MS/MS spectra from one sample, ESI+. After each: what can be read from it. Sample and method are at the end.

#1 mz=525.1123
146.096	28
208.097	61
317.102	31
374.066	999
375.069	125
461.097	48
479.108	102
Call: Mass differences fit CH2O2 to 479.108. Ranked ion formulas (unconfirmed): C25H21N2O11+ (97% of fragment height). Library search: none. RT 230 s.

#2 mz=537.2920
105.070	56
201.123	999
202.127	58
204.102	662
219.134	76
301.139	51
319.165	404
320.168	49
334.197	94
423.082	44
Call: [M+H]+ of C26H40N4O8; probably O=C(O)CCC(=O)NCCCCCN(O)C(=O)CCC(=O)NCCCCCN(O)C(=O)Cc1ccccc1 or a near isomer. Class: Benzene and substituted derivatives. (p = 0.89). RT 233 s.
Peak formulas, by exact mass: 334.197 C14H28N3O6+; 319.165 C17H23N2O4+; 301.139 C13H21N2O6+; 219.134 C9H19N2O4+; 204.102 C12H14NO2+; 105.070 C8H9+
Structure candidates for C26H40N4O8 [M+H]+, most likely first: O=C(O)CCC(=O)NCCCCCN(O)C(=O)CCC(=O)NCCCCCN(O)C(=O)Cc1ccccc1, p=0.28; not listed, p=0.72

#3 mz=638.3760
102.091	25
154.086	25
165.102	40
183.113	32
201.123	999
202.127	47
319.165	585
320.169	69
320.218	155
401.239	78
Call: No formula scored well. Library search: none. RT 234 s.

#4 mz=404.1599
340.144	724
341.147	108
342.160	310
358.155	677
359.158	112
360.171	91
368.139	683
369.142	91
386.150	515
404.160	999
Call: Tentative composition C23H22N3O4+. (p = 0.70). RT 234 s.
Peak formulas, by exact mass: 404.160 C23H22N3O4+ precursor; 386.150 C23H20N3O3+ (H2O lost); 368.139 C23H18N3O2+ (2 H2O lost); 360.171 C22H22N3O2+ (CO2 lost); 358.155 C22H20N3O2+ (CH2O2 lost); 342.160 C22H20N3O+ (CH2O3 lost); 340.144 C22H18N3O+ (CH2O2 + H2O lost)

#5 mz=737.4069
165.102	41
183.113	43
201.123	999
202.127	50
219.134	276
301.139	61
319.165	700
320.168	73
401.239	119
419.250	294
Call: Tentatively Fulvivirgamide A2, O=C(O)CCC(=O)N(O)CCCCCNC(=O)CCC(=O)N(O)CCCCCNC(=O)CCC(=O)N(O)CCCCCNC(=O)Cc1ccccc1 or a related isomer (C35H56N6O11, [M+H]+). Class: Benzene and substituted derivatives. (p = 0.51). RT 235 s.
Peak formulas, by exact mass: 419.250 C18H35N4O7+; 219.134 C9H19N2O4+; 183.113 C9H15N2O2+; 165.102 C9H13N2O+
Structure candidates for C35H56N6O11 [M+H]+, most likely first: Fulvivirgamide A2, O=C(O)CCC(=O)N(O)CCCCCNC(=O)CCC(=O)N(O)CCCCCNC(=O)CCC(=O)N(O)CCCCCNC(=O)Cc1ccccc1, p=0.30; O=C(O)CCC(=O)NCCCCCN(O)C(=O)CCC(=O)NCCCCCN(O)C(=O)CCC(=O)NCCCCCN(O)C(=O)Cc1ccccc1 (in silico), p=0.10; not listed, p=0.60

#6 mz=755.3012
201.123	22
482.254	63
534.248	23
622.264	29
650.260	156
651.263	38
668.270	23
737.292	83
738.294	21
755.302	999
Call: Mass differences fit H2O to 737.292. Ranked ion formulas (unconfirmed): C38H47N2O14+ (96% of fragment height). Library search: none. RT 236 s.

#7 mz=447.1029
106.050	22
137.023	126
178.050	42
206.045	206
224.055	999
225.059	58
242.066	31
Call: Tentative composition C20H19N2O10+. (p = 0.88). RT 237 s.
Peak formulas, by exact mass: 224.055 C10H10NO5+; 206.045 C10H8NO4+; 178.050 C9H8NO3+; 137.023 C7H5O3+

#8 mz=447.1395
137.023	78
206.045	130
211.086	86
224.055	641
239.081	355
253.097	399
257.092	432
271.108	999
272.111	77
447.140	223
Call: Tentative composition C21H23N2O9+. (p = 0.64). RT 240 s.
Peak formulas, by exact mass: 447.140 C21H23N2O9+ precursor; 271.108 C15H15N2O3+; 257.092 C14H13N2O3+; 253.097 C15H13N2O2+; 239.081 C14H11N2O2+; 224.055 C10H10NO5+; 211.086 C13H11N2O+; 206.045 C10H8NO4+; 137.023 C7H5O3+

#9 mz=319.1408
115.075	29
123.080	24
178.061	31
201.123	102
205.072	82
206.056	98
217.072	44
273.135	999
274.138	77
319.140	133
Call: Ion C15H19N4O4+, likely [M+H]+ of C15H18N4O4; structure open. Class: Carboxylic acids and derivatives. (p = 0.89). RT 243 s.
Peak formulas, by exact mass: 319.140 C15H19N4O4+ precursor; 273.135 C14H17N4O2+ (CH2O2 lost); 217.072 C10H9N4O2+; 206.056 C9H8N3O3+; 205.072 C9H9N4O2+

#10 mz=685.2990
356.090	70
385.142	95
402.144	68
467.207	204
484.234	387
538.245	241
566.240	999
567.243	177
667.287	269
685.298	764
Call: Mass differences fit H2O to 667.287. Ranked ion formulas (unconfirmed): C35H45N2O12+ (100% of fragment height). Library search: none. RT 243 s.

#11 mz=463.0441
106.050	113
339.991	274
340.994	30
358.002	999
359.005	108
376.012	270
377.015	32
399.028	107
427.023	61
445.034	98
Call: Mass differences fit CH2O2 + H2O to 399.028. Fragments with one fitting formula: 106.050 C3H8NO3+. Ranked ion formulas (unconfirmed): C19H15N2O10S+ (97% of fragment height). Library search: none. RT 246 s.

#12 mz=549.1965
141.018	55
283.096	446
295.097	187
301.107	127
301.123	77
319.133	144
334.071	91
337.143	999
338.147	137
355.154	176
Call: Tentative composition C27H33O12+. (p = 0.90). RT 247 s.
Peak formulas, by exact mass: 355.154 C21H23O5+; 337.143 C21H21O4+; 319.133 C21H19O3+; 301.123 C21H17O2+; 301.107 C17H17O5+; 295.097 C18H15O4+; 283.096 C17H15O4+; 141.018 C6H5O4+

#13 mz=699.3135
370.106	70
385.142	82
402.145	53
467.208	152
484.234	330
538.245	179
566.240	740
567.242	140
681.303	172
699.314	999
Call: Mass differences fit H2O to 681.303. Ranked ion formulas (unconfirmed): C36H47N2O12+ (100% of fragment height). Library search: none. RT 248 s.

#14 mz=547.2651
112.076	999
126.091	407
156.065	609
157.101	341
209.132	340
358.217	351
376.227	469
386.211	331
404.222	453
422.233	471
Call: Ion C28H39N2O9+, likely [M+NH4]+ of C28H35NO9; structure open. A better scan would help confirm this. (p = 0.73). RT 253 s.
Peak formulas, by exact mass: 422.233 C26H32NO4+; 404.222 C26H30NO3+; 386.211 C26H28NO2+; 376.227 C25H30NO2+; 358.217 C25H28NO+; 209.132 C16H17+; 157.101 C12H13+; 156.065 C7H10NO3+; 126.091 C7H12NO+; 112.076 C6H10NO+

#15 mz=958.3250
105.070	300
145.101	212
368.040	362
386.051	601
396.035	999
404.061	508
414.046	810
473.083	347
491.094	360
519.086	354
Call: Fragments with one fitting formula: 145.101 C11H13+, 105.070 C8H9+. No formula scored well. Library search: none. RT 254 s.

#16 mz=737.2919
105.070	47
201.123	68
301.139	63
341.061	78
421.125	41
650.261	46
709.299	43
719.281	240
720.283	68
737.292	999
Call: Mass differences fit H2O to 719.281, CO to 709.299. Ranked ion formulas (unconfirmed): C39H49N2O8S2+ (94% of fragment height); C38H45N2O13+ (94% of fragment height). If right, neutral C39H48N2O8S2, [M+H]+. If C39H49N2O8S2+: peaks explained: 719.281 C39H47N2O7S2+, 709.299 C38H49N2O7S2+, 650.261 C36H44NO6S2+, 105.070 C8H9+. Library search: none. RT 257 s.

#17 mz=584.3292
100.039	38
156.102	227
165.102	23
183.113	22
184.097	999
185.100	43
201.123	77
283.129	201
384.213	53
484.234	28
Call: Ion C27H46N5O9+, likely [M+H]+ of C27H45N5O9; structure open. (p = 0.74). RT 258 s.
Peak formulas, by exact mass: 384.213 C18H30N3O6+; 283.129 C13H19N2O5+; 184.097 C9H14NO3+; 156.102 C8H14NO2+

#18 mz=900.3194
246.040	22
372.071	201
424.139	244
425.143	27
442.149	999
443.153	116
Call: Ion C46H50N3O16+, likely [2M+NH4]+ of C23H23NO8; structure open. Another ion of the same compound would help confirm this. (p = 0.87). RT 258 s.

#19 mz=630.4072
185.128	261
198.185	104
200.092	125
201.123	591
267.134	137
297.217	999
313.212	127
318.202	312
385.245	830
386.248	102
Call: No formula scored well. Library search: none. RT 261 s.

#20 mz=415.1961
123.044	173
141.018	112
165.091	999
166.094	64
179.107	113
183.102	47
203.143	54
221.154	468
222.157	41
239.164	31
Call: Ion C20H31O9+, likely [M+H]+ of C20H30O9; structure open. Another ion of the same compound would help confirm this. (p = 0.87). RT 263 s.
Peak formulas, by exact mass: 221.154 C14H21O2+; 203.143 C14H19O+; 183.102 C10H15O3+; 179.107 C11H15O2+; 165.091 C10H13O2+; 141.018 C6H5O4+; 123.044 C7H7O2+

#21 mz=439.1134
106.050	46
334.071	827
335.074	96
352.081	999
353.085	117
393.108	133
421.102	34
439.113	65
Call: Mass differences fit CH2O2 to 393.108. Ranked ion formulas (unconfirmed): C14H23N4O10S+ (96% of fragment height). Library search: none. RT 267 s.

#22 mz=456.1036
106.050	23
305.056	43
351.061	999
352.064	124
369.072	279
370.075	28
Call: Ranked ion formulas (unconfirmed): C21H18N3O9+ (94% of fragment height). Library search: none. RT 276 s.

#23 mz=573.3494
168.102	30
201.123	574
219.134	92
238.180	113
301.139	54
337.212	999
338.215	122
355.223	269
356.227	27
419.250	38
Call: Ranked ion formulas (unconfirmed): C27H49N4O9+ (97% of fragment height). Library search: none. RT 276 s.

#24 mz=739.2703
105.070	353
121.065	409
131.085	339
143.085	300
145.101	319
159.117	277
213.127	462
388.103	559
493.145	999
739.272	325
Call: Fragments with one fitting formula: 159.117 C12H15+, 145.101 C11H13+, 143.085 C11H11+, 131.085 C10H11+, 121.065 C8H9O+, 105.070 C8H9+. Ranked ion formulas (unconfirmed): C37H43N2O14+ (100% of fragment height). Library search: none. RT 277 s.

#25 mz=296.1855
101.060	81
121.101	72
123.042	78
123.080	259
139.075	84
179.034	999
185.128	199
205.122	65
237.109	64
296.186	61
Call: Tentative composition C16H26NO4+. Some main peaks are unassigned, so the spectrum may be mixed. RT 280 s.

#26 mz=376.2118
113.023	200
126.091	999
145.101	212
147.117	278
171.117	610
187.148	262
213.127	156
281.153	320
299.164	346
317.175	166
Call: Tentative composition C21H30NO5+. (p = 0.81). RT 280 s.
Peak formulas, by exact mass: 317.175 C19H25O4+ (C2H5NO lost); 299.164 C19H23O3+ (C2H7NO2 lost); 281.153 C19H21O2+ (C2H9NO3 lost); 213.127 C15H17O+; 187.148 C14H19+; 171.117 C13H15+; 147.117 C11H15+; 145.101 C11H13+; 126.091 C7H12NO+; 113.023 C5H5O3+

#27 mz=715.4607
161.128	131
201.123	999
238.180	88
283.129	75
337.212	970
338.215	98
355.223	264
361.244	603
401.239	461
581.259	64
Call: Tentative composition C34H63N6O10+. (p = 0.73). RT 280 s.
Peak formulas, by exact mass: 361.244 C16H33N4O5+; 238.180 C14H24NO2+; 161.128 C7H17N2O2+
Structure candidates for C34H62N6O10 [M+H]+, most likely first: CCCCCCC(=O)CC(=O)N(O)CCCCCNC(=O)CCC(=O)N(O)CCCCCNC(=O)CCC(=O)N(O)CCCCCNC(C)=O, p=0.38; not listed, p=0.62

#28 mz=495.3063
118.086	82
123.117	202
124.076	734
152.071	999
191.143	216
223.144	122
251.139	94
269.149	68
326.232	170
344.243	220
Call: Tentative composition C26H43N2O7+. (p = 0.84). RT 283 s.
Peak formulas, by exact mass: 344.243 C18H34NO5+; 326.232 C18H32NO4+; 269.149 C13H21N2O4+; 251.139 C13H19N2O3+; 223.144 C12H19N2O2+; 191.143 C13H19O+; 152.071 C8H10NO2+; 124.076 C7H10NO+; 123.117 C9H15+; 118.086 C5H12NO2+

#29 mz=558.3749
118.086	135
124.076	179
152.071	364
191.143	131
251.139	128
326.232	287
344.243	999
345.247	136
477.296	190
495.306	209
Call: Tentative composition C28H52N3O8+. (p = 0.84). RT 284 s.
Peak formulas, by exact mass: 495.306 C26H43N2O7+ (C2H9NO lost); 477.296 C26H41N2O6+ (C2H11NO2 lost); 344.243 C18H34NO5+; 326.232 C18H32NO4+; 251.139 C13H19N2O3+; 191.143 C13H19O+; 152.071 C8H10NO2+; 124.076 C7H10NO+; 118.086 C5H12NO2+

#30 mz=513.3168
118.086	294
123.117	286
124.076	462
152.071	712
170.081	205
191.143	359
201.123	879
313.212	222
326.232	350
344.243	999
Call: Tentative composition C26H45N2O8+. Another ion of the same compound would help confirm this. (p = 0.81). RT 284 s.
Peak formulas, by exact mass: 344.243 C18H34NO5+; 326.232 C18H32NO4+; 313.212 C16H29N2O4+; 191.143 C13H19O+; 170.081 C8H12NO3+; 152.071 C8H10NO2+; 124.076 C7H10NO+; 123.117 C9H15+; 118.086 C5H12NO2+

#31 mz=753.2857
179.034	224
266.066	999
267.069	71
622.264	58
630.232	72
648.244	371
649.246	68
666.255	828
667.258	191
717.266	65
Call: Ranked ion formulas (unconfirmed): C38H45N2O14+ (91% of fragment height). If right, neutral C38H44N2O14, [M+H]+. If C38H45N2O14+: main product ions: 717.266 C38H41N2O12+, 666.255 C35H40NO12+, 648.244 C35H38NO11+, 630.232 C35H36NO10+, 622.264 C34H40NO10+, 266.066 C12H12NO6+, 179.034 C9H7O4+. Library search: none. RT 286 s.

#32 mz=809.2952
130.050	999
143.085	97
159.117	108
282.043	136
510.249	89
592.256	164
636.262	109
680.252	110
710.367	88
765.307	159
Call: Mass differences fit CO2 to 765.307, C5H7NO3 to 680.252. Fragments with one fitting formula: 159.117 C12H15+, 143.085 C11H11+, 130.050 C5H8NO3+. No formula scored well. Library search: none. RT 291 s.

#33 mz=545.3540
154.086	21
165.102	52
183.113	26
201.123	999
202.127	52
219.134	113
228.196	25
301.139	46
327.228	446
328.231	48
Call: Tentatively CC(C)CCCCC(=O)N(O)CCCCCNC(=O)CCC(=O)N(O)CCCCCNC(=O)CCC(=O)O or a related isomer (C26H48N4O8, [M+H]+). Class: Fatty Acyls. (p = 0.68). RT 292 s.
Peak formulas, by exact mass: 327.228 C17H31N2O4+; 301.139 C13H21N2O6+; 219.134 C9H19N2O4+; 165.102 C9H13N2O+
Structure candidates for C26H48N4O8 [M+H]+, most likely first: CC(C)CCCCC(=O)N(O)CCCCCNC(=O)CCC(=O)N(O)CCCCCNC(=O)CCC(=O)O, p=0.11; not listed, p=0.89

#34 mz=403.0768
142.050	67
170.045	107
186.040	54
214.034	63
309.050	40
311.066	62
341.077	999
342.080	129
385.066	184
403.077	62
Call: Mass differences fit H2O to 385.066. Ranked ion formulas (unconfirmed): C18H15N2O9+ (87% of fragment height). If C18H15N2O9+: fragments: 385.066 C18H13N2O8+, 341.077 C17H13N2O6+, 311.066 C16H11N2O5+, 214.034 C8H8NO6+, 186.040 C7H8NO5+, 170.045 C7H8NO4+, 142.050 C6H8NO3+. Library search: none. RT 293 s.

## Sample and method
Sample origin: Streptomyces sp.
Mass spectrometer: Q Exactive
Material: culture extract
Method: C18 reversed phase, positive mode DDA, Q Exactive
Extract: methanol
Time: 14 days
Medium: ISP-2 agar
Project: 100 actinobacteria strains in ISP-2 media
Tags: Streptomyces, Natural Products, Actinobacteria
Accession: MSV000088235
